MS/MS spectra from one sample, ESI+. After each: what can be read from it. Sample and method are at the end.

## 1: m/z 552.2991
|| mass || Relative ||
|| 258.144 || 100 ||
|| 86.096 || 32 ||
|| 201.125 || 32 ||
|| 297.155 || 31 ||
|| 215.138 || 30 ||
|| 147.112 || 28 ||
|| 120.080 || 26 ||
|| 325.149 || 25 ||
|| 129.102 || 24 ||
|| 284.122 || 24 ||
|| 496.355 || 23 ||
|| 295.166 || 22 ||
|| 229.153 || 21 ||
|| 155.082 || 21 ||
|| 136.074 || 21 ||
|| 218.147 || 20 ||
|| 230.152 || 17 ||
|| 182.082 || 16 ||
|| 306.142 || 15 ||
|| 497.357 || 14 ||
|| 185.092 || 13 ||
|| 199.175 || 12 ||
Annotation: Best ion formula, uncertain: C26H42N5O8+. Confidence 0.56. RT = 3.7 min.
Assigned peaks: 86.096 C5H12N+; 120.080 C8H10N+; 129.102 C6H13N2O+; 136.074 C6H8N4+•; 147.112 C6H15N2O2+; 155.082 C7H11N2O2+; 182.082 C12H10N2+•; 185.092 C8H13N2O3+; 201.125 C12H15N3+•; 215.138 C10H19N2O3+; 229.153 C11H21N2O3+; 230.152 C13H18N4+•; 258.144 C11H20N3O4+; 284.122 C12H18N3O5+; 295.166 C18H21N3O+•; 325.149 C14H21N4O5+

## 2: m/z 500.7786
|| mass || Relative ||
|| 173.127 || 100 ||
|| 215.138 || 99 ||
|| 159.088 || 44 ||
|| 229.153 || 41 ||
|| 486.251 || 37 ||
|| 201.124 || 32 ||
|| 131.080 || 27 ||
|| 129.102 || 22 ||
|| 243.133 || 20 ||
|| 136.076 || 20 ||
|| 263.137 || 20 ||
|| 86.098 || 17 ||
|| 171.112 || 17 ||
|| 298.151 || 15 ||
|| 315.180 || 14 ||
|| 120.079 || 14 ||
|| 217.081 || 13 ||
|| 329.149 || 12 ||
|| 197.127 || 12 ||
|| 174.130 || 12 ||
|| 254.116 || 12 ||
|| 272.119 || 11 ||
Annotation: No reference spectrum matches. Formula: undetermined. Small ions: 171.112 C8H15N2O2+, 136.076 C8H10NO+, 131.080 C5H11N2O2+, 129.102 C6H13N2O+. Commonly read as 136.076 (tyrosine immonium), though other structures fit. RT = 3.7 min

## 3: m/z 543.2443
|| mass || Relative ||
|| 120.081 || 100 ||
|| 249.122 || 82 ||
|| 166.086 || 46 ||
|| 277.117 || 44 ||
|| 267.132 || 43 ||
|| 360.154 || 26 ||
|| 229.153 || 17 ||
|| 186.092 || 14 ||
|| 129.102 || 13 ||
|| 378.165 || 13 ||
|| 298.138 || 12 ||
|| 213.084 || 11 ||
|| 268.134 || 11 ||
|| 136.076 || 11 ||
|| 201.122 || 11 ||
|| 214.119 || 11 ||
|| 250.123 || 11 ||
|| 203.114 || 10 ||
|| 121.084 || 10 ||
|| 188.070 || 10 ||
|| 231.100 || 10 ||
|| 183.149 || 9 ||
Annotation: Ion C27H35N4O8+, likely [M+H]+ of C27H34N4O8; structure open. Confidence 0.83. RT = 3.7 min.
Candidates for C27H34N4O8 [M+H]+, with the chance of each: CC(O)C(NC(=O)C(CCC(=O)O)NC(=O)C(N)Cc1ccccc1)C(=O)NC(Cc1ccccc1)C(=O)O (in silico): 0.13; none of these: 0.87
Assigned peaks: 120.081 C8H10N+; 129.102 C6H13N2O+; 166.086 C9H12NO2+; 183.149 C10H19N2O+; 188.070 C11H10NO2+; 201.122 C9H17N2O3+; 203.114 C7H15N4O3+; 214.119 C9H16N3O3+; 229.153 C11H21N2O3+; 231.100 C14H15O3+; 249.122 C13H17N2O3+; 267.132 C13H19N2O4+; 277.117 C14H17N2O4+; 298.138 C13H20N3O5+; 360.154 C18H22N3O5+; 378.165 C18H24N3O6+

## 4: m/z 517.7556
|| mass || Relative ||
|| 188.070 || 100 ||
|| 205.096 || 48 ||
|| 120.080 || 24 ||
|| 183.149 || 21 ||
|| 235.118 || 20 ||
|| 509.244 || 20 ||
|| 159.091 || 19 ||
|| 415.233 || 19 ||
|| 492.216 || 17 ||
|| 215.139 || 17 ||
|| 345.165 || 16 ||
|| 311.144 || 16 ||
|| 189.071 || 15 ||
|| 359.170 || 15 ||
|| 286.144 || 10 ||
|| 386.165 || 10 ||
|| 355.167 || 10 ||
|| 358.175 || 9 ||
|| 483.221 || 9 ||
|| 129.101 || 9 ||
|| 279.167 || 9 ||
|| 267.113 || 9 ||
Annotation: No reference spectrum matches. Formula: undetermined. Small ions: 159.091 C10H11N2+, 120.080 C8H10N+. Commonly read as 159.091 (tryptophan immonium), 120.080 (phenylalanine immonium), though other structures fit. RT = 3.7 min

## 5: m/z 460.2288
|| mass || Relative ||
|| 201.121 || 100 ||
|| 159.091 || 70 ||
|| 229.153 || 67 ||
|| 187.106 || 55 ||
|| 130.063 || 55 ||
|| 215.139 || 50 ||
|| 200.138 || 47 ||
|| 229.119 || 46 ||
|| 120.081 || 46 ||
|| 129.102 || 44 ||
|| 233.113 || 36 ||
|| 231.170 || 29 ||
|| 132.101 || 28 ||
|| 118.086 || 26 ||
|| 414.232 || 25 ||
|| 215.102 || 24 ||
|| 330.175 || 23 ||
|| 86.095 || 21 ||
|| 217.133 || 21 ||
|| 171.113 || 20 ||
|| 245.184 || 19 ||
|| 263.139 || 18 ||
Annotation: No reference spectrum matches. Formula: undetermined. Small ions: 171.113 C8H15N2O2+, 159.091 C10H11N2+, 132.101 C6H14NO2+, 129.102 C6H13N2O+, 120.081 C8H10N+, 118.086 C5H12NO2+. Commonly read as 159.091 (tryptophan immonium), 120.081 (phenylalanine immonium), though other structures fit. RT = 3.7 min

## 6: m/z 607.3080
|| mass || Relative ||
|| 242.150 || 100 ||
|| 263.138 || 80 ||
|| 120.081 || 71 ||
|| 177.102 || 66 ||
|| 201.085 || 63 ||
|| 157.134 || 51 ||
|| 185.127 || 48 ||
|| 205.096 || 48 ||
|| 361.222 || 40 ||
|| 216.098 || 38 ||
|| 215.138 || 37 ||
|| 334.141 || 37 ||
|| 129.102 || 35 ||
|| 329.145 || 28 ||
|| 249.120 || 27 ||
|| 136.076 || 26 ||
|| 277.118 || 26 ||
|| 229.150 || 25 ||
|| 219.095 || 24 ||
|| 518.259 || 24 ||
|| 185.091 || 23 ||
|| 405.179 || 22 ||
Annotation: Ion C28H43N6O9+, likely [M+H]+ of C28H42N6O9; structure open. Confidence 0.76. RT = 3.7 min.
Candidates for C28H42N6O9 [M+H]+, with the chance of each: CC(C)CC(NC(=O)C(C)N)C(=O)NCC(=O)NC(Cc1ccccc1)C(=O)NC(CCC(=O)O)C(=O)NC(C)C(=O)O (in silico): 0.11; none of these: 0.89
Assigned peaks: 120.081 C8H10N+; 129.102 C6H13N2O+; 177.102 C10H13N2O+; 185.091 C8H13N2O3+; 185.127 C9H17N2O2+; 205.096 C11H13N2O2+; 215.138 C10H19N2O3+; 216.098 C8H14N3O4+; 242.150 C11H20N3O3+; 263.138 C14H19N2O3+; 329.145 C13H21N4O6+; 334.141 C18H22O6+•; 518.259 C25H36N5O7+

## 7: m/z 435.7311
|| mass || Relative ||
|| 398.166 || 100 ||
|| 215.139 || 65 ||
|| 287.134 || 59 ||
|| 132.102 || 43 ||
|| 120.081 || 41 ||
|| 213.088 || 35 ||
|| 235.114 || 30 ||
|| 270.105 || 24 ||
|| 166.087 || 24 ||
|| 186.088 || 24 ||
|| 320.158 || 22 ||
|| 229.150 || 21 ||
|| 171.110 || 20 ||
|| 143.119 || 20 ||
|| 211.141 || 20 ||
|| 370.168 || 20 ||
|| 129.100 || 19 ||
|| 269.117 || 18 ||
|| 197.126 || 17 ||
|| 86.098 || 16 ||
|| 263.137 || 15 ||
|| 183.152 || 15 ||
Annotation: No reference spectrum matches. Formula: undetermined. Small ions: 132.102 C6H14NO2+, 120.081 C8H10N+. Commonly read as 120.081 (phenylalanine immonium), though other structures fit. RT = 3.7 min

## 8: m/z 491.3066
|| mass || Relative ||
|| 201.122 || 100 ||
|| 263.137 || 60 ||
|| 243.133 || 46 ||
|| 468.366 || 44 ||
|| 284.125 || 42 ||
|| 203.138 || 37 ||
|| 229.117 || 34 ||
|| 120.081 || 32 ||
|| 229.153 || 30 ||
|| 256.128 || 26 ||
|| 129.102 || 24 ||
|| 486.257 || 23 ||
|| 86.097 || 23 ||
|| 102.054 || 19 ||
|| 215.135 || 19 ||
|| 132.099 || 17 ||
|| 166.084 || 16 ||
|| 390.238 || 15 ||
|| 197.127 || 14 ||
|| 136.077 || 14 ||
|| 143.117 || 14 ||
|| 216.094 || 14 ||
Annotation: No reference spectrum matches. Formula: undetermined. Small ions: 129.102 C6H13N2O+, 120.081 C8H10N+, 102.054 C4H8NO2+, 86.097 C5H12N+. Commonly read as 120.081 (phenylalanine immonium), 86.097 (leucine or isoleucine immonium), though other structures fit. RT = 3.7 min

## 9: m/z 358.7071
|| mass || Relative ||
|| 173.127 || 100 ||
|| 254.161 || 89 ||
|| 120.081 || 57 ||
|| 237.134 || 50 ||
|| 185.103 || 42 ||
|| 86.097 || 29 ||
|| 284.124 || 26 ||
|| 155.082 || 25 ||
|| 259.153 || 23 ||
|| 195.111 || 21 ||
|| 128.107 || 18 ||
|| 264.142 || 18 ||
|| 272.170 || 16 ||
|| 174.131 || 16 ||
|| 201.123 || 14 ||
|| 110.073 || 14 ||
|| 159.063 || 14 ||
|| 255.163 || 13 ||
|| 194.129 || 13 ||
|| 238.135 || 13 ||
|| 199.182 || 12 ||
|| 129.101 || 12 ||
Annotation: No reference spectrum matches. Formula: undetermined. Small ions: 128.107 C7H14NO+, 120.081 C8H10N+. Commonly read as 120.081 (phenylalanine immonium), though other structures fit. RT = 3.7 min

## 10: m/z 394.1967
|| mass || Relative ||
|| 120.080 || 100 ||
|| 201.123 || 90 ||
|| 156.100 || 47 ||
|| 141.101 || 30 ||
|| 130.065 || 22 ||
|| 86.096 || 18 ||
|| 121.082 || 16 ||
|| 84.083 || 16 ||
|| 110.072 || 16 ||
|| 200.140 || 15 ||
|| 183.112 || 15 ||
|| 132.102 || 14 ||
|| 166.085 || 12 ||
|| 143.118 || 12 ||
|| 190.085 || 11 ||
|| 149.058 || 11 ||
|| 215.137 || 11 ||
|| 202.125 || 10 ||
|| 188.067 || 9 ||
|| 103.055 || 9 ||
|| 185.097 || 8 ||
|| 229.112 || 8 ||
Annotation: Tentatively Leu-Asp-Phe, CC(C)CC(N)C(=O)NC(CC(=O)O)C(=O)NC(Cc1ccccc1)C(=O)O or a related isomer (C19H27N3O6, [M+H]+). Confidence 0.51. RT = 3.7 min.
Assigned peaks: 86.096 C5H12N+; 103.055 C8H7+; 120.080 C8H10N+; 130.065 C9H8N+; 132.102 C6H14NO2+; 141.101 C7H13N2O+; 143.118 C7H15N2O+; 149.058 C7H7N3O+•; 166.085 C9H12NO2+; 183.112 C9H15N2O2+; 190.085 C11H12NO2+; 201.123 C9H17N2O3+

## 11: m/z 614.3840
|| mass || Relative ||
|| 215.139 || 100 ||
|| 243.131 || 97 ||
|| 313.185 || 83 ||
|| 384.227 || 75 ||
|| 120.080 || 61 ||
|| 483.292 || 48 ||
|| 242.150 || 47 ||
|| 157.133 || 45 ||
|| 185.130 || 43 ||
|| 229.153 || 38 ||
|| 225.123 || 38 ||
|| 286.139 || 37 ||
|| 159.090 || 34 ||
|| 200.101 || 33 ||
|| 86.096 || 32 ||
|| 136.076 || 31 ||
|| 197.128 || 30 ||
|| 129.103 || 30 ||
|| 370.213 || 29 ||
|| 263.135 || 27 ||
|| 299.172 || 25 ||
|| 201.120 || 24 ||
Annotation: Ion C28H52N7O8+, likely [M+H]+ of C28H51N7O8; structure open. A better scan would help confirm this. Confidence 0.85. RT = 3.7 min.
Assigned peaks: 86.096 C5H12N+; 120.080 C8H10N+; 136.076 C8H10NO+; 157.133 C8H17N2O+; 197.128 C10H17N2O2+; 200.101 C6H12N6O2+•; 215.139 C10H19N2O3+; 225.123 C11H17N2O3+; 242.150 C11H20N3O3+; 243.131 C9H17N5O3+•; 263.135 C9H19N4O5+

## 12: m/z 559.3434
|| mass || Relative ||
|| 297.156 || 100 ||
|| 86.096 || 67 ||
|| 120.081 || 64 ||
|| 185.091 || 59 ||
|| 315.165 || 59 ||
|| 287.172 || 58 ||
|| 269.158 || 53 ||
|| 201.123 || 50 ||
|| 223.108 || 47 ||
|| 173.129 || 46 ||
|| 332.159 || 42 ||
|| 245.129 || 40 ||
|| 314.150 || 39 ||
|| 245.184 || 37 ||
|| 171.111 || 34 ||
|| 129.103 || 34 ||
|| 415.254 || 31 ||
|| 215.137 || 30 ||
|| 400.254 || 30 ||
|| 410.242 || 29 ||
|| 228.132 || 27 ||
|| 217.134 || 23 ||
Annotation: Best ion formula, uncertain: C25H47N6O8+. Confidence 0.80. RT = 3.8 min.
Assigned peaks: 86.096 C5H12N+; 120.081 C8H10N+; 129.103 C6H13N2O+; 185.091 C8H13N2O3+; 201.123 C9H17N2O3+; 228.132 C8H16N6O2+•; 315.165 C13H23N4O5+; 400.254 C18H34N5O5+; 410.242 C24H32N3O3+; 415.254 C19H35N4O6+

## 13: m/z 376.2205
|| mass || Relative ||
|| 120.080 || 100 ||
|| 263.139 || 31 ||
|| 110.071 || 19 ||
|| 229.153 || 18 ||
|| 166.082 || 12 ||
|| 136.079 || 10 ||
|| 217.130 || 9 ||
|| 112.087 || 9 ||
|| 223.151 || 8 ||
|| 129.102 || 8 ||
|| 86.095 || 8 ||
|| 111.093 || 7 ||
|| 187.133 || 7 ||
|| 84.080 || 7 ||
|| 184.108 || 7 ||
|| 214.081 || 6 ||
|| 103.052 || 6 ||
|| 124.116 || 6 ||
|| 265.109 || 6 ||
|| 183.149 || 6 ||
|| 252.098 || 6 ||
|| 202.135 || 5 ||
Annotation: Ion C20H30N3O4+, likely [M+H]+ of C20H29N3O4; structure open. A better scan would help confirm this. Confidence 0.72. RT = 3.8 min.
Candidates for C20H29N3O4 [M+H]+, with the chance of each: Ile-Phe-Pro, CCC(C)C(N)C(=O)NC(Cc1ccccc1)C(=O)N1CCCC1C(=O)O: 0.07; Leu-Phe-Pro, CC(C)CC(N)C(=O)NC(Cc1ccccc1)C(=O)N1CCCC1C(=O)O: 0.06; Phe-Ile-Pro, CCC(C)C(NC(=O)C(N)Cc1ccccc1)C(=O)N1CCCC1C(=O)O: 0.05; Phe-Leu-Pro, CC(C)CC(NC(=O)C(N)Cc1ccccc1)C(=O)N1CCCC1C(=O)O: 0.04; none of these: 0.78
Assigned peaks: 84.080 C5H10N+; 86.095 C5H12N+; 110.071 C5H8N3+; 112.087 C5H10N3+; 120.080 C8H10N+; 129.102 C6H13N2O+; 166.082 C4H12N3O4+; 183.149 C10H19N2O+; 184.108 C8H14N3O2+; 187.133 C10H19O3+; 214.081 C8H12N3O4+; 229.153 C11H21N2O3+; 252.098 C11H14N3O4+; 263.139 C14H19N2O3+

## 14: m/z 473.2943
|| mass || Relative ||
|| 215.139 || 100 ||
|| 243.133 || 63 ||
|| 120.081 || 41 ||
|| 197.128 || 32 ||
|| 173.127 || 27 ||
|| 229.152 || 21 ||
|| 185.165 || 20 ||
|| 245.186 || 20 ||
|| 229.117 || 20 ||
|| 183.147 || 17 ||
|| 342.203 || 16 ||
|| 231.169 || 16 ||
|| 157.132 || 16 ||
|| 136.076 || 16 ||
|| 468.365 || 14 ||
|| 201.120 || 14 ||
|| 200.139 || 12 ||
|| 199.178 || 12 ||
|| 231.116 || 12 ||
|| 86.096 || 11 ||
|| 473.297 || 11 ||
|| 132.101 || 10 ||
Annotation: Best ion formula, uncertain: C22H41N4O7+. A better scan would help confirm this. Confidence 0.57. RT = 3.8 min.
Assigned peaks: 86.096 C5H12N+; 120.081 C8H10N+; 132.101 C6H14NO2+; 136.076 C8H10NO+; 157.132 C8H17N2O+; 185.165 C10H21N2O+; 197.128 C10H17N2O2+; 200.139 C9H18N3O2+; 229.117 C10H17N2O4+; 231.116 C18H15+; 231.169 C11H23N2O3+; 243.133 C11H19N2O4+; 473.297 C22H41N4O7+ precursor

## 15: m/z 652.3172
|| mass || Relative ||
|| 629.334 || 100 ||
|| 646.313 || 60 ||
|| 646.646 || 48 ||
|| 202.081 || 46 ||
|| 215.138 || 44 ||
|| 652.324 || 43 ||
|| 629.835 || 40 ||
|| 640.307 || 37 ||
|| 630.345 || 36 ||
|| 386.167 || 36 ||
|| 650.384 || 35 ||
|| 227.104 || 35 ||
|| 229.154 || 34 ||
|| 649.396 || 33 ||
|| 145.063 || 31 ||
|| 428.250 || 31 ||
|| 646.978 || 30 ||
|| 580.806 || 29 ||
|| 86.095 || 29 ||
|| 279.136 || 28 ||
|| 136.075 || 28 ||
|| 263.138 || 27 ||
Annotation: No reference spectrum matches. Formula: undetermined. Small ions: 136.075 C8H10NO+, 86.095 C5H12N+. Commonly read as 136.075 (tyrosine immonium), 86.095 (leucine or isoleucine immonium), though other structures fit. RT = 3.8 min

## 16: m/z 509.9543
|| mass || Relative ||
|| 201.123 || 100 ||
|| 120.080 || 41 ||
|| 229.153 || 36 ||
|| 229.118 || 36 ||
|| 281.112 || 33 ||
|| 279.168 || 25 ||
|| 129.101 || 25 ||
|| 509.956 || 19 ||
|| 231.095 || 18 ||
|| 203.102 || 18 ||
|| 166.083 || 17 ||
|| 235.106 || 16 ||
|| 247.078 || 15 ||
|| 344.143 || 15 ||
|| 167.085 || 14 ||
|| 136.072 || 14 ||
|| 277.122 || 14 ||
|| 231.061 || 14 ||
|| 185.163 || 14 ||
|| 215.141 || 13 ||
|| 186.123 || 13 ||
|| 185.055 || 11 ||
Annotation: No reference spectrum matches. Formula: undetermined. Small ions: 167.085 C13H11+, 120.080 C8H10N+. Commonly read as 120.080 (phenylalanine immonium), though other structures fit. RT = 3.8 min

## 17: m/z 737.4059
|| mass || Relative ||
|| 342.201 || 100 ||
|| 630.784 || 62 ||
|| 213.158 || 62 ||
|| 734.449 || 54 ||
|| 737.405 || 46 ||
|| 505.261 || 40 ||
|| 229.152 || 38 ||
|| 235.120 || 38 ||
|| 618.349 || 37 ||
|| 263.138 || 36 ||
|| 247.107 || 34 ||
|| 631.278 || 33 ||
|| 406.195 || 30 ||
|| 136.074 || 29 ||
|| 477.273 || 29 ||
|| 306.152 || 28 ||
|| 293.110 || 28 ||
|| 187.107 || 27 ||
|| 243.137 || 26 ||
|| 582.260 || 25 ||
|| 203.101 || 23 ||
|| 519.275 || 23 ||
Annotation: Best ion formula, uncertain: C35H57N6O11+. Confidence 0.59. RT = 3.8 min.
Candidates for C35H56N6O11 [M+H]+, with the chance of each: CCC(C)C(NC(=O)C(CO)NC(=O)C(Cc1ccc(O)cc1)NC(=O)C(CCC(=O)O)NC(=O)C(CC(C)C)NC(=O)C(N)CC(C)C)C(=O)O: 0.14; CCC(C)C(N)C(=O)NC(C(=O)NC(CO)C(=O)NC(Cc1ccc(O)cc1)C(=O)NC(CCC(=O)O)C(=O)NC(CC(C)C)C(=O)O)C(C)CC: 0.06; CC(C)CC(N)C(=O)NC(CC(C)C)C(=O)NC(CCC(=O)O)C(=O)NC(Cc1ccc(O)cc1)C(=O)NC(CO)C(=O)NC(CC(C)C)C(=O)O: 0.04; none of these: 0.76
Assigned peaks: 136.074 C6H8N4+•; 187.107 C8H15N2O3+; 235.120 C13H17NO3+•; 243.137 C16H19O2+; 247.107 C13H15N2O3+; 263.138 C14H19N2O3+; 342.201 C16H28N3O5+; 406.195 C20H28N3O6+; 477.273 C17H41N4O11+; 519.275 C21H39N6O9+; 582.260 C25H38N6O10+•; 618.349 C31H48N5O8+; 737.405 C35H57N6O11+ precursor

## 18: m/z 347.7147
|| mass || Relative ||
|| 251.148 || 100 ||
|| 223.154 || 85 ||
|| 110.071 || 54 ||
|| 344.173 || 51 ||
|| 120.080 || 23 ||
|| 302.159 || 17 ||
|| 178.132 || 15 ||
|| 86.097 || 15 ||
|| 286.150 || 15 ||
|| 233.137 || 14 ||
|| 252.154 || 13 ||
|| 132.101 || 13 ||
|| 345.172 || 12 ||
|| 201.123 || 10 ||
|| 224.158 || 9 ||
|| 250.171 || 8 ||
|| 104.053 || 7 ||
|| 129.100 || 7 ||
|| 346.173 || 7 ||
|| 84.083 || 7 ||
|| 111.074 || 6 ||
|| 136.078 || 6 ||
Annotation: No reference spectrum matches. Formula: undetermined. Small ions: 132.101 C6H14NO2+, 120.080 C8H10N+, 110.071 C5H8N3+. Commonly read as 120.080 (phenylalanine immonium), 110.071 (histidine immonium), though other structures fit. RT = 3.8 min

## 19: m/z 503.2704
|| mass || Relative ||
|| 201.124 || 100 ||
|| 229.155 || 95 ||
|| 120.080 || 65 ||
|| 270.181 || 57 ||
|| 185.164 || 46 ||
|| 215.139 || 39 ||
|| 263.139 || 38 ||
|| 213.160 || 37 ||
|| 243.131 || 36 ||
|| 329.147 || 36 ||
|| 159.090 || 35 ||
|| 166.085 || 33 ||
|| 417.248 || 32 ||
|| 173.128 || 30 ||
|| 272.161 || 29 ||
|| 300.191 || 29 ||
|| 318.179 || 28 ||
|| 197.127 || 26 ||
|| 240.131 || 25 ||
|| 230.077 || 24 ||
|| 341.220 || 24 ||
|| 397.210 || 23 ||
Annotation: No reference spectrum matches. Formula: undetermined. Mass differences fit C8H13NO5 to 300.191. Small ions: 173.128 C8H17N2O2+, 120.080 C8H10N+. Commonly read as 120.080 (phenylalanine immonium), though other structures fit. RT = 3.8 min

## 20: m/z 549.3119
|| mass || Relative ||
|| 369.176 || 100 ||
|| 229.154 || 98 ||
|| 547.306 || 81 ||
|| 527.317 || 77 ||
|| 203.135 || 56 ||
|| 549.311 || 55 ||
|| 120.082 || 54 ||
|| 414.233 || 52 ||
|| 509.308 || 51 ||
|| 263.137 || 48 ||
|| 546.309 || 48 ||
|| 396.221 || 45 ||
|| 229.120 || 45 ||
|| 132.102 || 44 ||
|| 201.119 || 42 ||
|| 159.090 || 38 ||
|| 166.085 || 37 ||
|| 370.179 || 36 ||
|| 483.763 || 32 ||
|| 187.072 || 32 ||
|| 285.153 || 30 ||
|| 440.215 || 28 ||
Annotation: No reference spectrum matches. Formula: undetermined. Small ions: 132.102 C6H14NO2+. RT = 3.8 min

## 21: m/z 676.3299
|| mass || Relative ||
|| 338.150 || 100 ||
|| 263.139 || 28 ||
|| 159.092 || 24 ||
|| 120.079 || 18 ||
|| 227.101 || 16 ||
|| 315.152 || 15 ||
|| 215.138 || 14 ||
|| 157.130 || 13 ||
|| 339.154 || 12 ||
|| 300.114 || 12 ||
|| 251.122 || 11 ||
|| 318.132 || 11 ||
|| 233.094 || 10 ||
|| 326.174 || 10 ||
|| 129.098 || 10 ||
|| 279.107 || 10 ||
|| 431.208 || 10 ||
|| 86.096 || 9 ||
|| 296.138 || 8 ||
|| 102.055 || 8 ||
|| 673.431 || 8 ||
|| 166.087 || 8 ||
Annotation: Best ion formula, uncertain: C31H46N7O10+. A better scan would help confirm this. Confidence 0.73. RT = 3.8 min.
Assigned peaks: 86.096 C5H12N+; 102.055 C4H8NO2+; 159.092 C10H11N2+; 215.138 C10H19N2O3+; 227.101 C10H15N2O4+; 233.094 C15H11N3+•; 263.139 C14H19N2O3+; 296.138 C17H18N3O2+; 300.114 C7H18N5O8+; 318.132 C17H20NO5+; 326.174 C20H24NO3+; 431.208 C13H31N6O10+

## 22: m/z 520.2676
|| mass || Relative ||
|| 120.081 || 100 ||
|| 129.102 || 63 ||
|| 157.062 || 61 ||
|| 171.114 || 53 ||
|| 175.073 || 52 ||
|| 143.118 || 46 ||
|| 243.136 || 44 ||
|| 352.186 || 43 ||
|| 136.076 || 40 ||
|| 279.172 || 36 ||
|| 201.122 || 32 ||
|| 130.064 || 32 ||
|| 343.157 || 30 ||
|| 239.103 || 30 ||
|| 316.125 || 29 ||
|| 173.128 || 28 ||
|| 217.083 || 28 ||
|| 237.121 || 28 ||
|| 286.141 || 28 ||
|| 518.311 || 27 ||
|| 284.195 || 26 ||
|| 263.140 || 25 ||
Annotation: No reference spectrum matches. Formula: undetermined. Small ions: 130.064 C9H8N+, 129.102 C6H13N2O+, 120.081 C8H10N+. Commonly read as 130.064 (indole methylene), 120.081 (phenylalanine immonium), though other structures fit. RT = 3.8 min

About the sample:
Source: Homo sapiens
MS platform: maXis
Sample metadata: material: sputum; clinical group: cystic fibrosis; method: Bruker maXis Impact II, C18 reversed-phase LC-MS/MS; extract: ethyl acetate and methanol
Data set: Longitudinal CF Sputum Samples
